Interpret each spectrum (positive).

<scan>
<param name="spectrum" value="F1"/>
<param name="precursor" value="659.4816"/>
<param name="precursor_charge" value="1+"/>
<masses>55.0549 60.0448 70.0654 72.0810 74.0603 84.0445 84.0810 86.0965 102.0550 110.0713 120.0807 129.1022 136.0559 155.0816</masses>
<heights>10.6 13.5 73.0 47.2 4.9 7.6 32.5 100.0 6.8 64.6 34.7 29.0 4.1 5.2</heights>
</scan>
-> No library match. No formula scored well. Fragments with one fitting formula: 155.0816 C7H11N2O2+, 129.1022 C6H13N2O+, 120.0807 C8H10N+, 110.0713 C5H8N3+, 102.0550 C4H8NO2+, 86.0965 C5H12N+, 84.0810 C5H10N+, 84.0445 C4H6NO+, 72.0810 C4H10N+, 70.0654 C4H8N+, 60.0448 C2H6NO+. Eluted at 266 s.

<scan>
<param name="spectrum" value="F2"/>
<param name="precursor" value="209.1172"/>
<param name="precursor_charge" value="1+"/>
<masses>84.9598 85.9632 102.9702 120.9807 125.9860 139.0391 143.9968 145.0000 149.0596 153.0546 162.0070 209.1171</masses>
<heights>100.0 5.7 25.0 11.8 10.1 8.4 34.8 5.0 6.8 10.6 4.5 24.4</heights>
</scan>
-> Best ion formula, uncertain: C12H17O3+. Another ion of the same compound would help confirm this. Some main peaks are unassigned, so the spectrum may be mixed. Eluted at 270 s.

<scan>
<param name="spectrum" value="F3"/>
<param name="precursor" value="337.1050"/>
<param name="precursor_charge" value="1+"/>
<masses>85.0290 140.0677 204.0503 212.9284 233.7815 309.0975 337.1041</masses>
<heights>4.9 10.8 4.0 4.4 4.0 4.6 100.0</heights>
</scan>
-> Best ion formula, uncertain: C18H18NaO5+. This scan alone may not settle the call. Eluted at 272 s.

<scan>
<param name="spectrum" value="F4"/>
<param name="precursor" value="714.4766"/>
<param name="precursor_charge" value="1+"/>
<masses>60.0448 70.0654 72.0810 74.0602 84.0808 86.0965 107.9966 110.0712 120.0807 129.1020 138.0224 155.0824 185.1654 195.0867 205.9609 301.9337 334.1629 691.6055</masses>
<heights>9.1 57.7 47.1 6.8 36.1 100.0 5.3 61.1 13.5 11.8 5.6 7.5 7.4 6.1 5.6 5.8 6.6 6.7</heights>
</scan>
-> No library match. No formula scored well. Fragments with one fitting formula: 129.1020 C6H13N2O+, 120.0807 C8H10N+, 110.0712 C5H8N3+, 86.0965 C5H12N+, 84.0808 C5H10N+, 74.0602 C3H8NO+, 72.0810 C4H10N+, 70.0654 C4H8N+, 60.0448 C2H6NO+. Eluted at 272 s.

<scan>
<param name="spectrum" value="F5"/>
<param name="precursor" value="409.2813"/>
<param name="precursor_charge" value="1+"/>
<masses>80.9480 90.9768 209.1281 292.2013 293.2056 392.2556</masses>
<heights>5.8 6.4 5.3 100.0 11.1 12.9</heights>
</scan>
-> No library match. Ranked ion formulas (unconfirmed): C21H37N4O4+ 0.73. The first would be C21H36N4O4 as [M+H]+. Under C21H37N4O4+: peaks explained: 392.2556 C21H34N3O4+, 292.2013 C16H26N3O2+, 209.1281 C11H17N2O2+. Neutral losses: NH3 to 392.2556. Eluted at 274 s.

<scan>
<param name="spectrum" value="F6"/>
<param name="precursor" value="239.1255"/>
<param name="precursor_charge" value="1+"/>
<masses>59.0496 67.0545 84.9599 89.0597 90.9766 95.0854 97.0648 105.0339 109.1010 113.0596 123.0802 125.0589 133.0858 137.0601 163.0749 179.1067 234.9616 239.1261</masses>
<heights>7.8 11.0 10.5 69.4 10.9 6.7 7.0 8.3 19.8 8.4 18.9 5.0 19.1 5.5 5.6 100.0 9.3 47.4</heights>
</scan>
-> [M+Na]+ of C11H20O4; best candidate, uncertain: Dimethyl azelate, COC(=O)CCCCCCCC(=O)OC. Likely class: Fatty Acyls. Another ion of the same compound would help confirm this. Estimated probability 0.60. Eluted at 274 s.
Assigned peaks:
59.0496 C3H7O+ (loss of C8H13NaO3)
67.0545 C5H7+ (loss of C6H13NaO4)
89.0597 C4H9O2+ (loss of C7H11NaO2)
95.0854 C7H11+ (loss of C4H9NaO4)
97.0648 C6H9O+ (loss of C5H11NaO3)
105.0339 C7H5O+ (loss of C4H15NaO3)
109.1010 C8H13+ (loss of C3H7NaO4)
113.0596 C6H9O2+ (loss of C5H11NaO2)
123.0802 C8H11O+ (loss of C3H9NaO3)
125.0589 C7H9O2+ (loss of C4H11NaO2)
133.0858 C6H13O3+ (loss of C5H7NaO)
137.0601 C8H9O2+ (loss of C3H11NaO2)
179.1067 C11H15O2+ (loss of H5NaO2)
239.1261 C11H20NaO4+ (precursor)

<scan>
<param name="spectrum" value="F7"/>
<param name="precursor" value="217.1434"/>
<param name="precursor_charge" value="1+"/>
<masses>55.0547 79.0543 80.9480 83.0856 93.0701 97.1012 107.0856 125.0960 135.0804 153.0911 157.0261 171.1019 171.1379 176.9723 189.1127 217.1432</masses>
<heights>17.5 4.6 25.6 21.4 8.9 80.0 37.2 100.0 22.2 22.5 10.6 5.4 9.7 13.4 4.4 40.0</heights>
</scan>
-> [M+H]+ of C11H20O4; best candidate, uncertain: azelaic acid monoethyl ester, CCOC(=O)CCCCCCCC(=O)O. Estimated probability 0.53. Eluted at 275 s.
Assigned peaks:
55.0547 C4H7+ (loss of C7H14O4)
79.0543 C6H7+ (loss of C5H14O4)
83.0856 C6H11+ (loss of C5H10O4)
93.0701 C7H9+ (loss of C4H12O4)
97.1012 C7H13+ (loss of C4H8O4)
107.0856 C8H11+ (loss of C3H10O4)
125.0960 C8H13O+ (loss of C3H8O3)
135.0804 C9H11O+ (loss of C2H10O3)
153.0911 C9H13O2+ (loss of C2H8O2)
171.1019 C9H15O3+ (loss of C2H6O)
171.1379 C10H19O2+ (loss of CH2O2)
189.1127 C9H17O4+ (loss of C2H4)
217.1432 C11H21O4+ (precursor)
Chance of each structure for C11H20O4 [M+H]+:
azelaic acid monoethyl ester, CCOC(=O)CCCCCCCC(=O)O 53%
Undecanedioic acid, O=C(O)CCCCCCCCCC(=O)O 3%
not listed 44%

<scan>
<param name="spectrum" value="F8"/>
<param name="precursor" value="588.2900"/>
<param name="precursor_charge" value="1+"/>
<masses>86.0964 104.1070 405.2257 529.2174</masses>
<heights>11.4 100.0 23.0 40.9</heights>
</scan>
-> C26H48NNaO10P+; most likely C26H48NO10P as [M+Na]+. No structure assigned. Another ion of the same compound would help confirm this. Estimated probability 0.74. Eluted at 276 s.
Assigned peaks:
86.0964 C5H12N+
104.1070 C5H14NO+
529.2174 C23H39NaO10P+ (loss of C3H9N)
